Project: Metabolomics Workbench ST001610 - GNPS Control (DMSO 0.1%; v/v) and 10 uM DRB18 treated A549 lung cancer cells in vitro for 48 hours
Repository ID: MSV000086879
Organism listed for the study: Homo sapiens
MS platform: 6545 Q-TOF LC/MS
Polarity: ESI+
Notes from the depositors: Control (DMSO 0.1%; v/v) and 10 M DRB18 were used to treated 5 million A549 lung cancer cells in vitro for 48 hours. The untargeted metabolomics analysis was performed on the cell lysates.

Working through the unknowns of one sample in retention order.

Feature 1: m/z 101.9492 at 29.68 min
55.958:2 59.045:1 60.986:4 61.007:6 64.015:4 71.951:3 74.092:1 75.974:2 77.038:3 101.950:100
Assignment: Reads as inorganic or metal-containing ion. A better scan would help confirm this. Confidence 0.74.

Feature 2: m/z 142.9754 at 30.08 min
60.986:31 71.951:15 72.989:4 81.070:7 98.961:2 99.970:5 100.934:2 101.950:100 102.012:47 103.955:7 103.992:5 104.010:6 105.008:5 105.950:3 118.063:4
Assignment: Reads as inorganic or metal-containing ion. Confidence 0.80.

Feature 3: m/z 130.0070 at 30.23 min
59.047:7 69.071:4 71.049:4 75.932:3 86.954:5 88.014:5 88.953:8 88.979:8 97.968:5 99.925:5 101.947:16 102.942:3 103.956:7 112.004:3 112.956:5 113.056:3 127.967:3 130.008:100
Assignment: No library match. Formula: undetermined.

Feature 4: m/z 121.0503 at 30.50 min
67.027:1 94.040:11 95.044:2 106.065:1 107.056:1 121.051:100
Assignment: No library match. Formula: undetermined. Mass differences fit HCN to 94.040.

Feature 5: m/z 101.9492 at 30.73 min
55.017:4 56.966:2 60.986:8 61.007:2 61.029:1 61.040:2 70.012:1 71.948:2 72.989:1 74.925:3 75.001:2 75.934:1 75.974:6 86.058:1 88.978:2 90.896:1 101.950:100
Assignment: Reads as inorganic or metal-containing ion. A better scan would help confirm this. Confidence 0.77.

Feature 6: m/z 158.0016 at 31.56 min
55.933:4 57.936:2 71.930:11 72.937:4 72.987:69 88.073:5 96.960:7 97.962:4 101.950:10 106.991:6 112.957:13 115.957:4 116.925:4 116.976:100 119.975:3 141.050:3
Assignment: Reads as inorganic or metal-containing ion. Confidence 0.80.
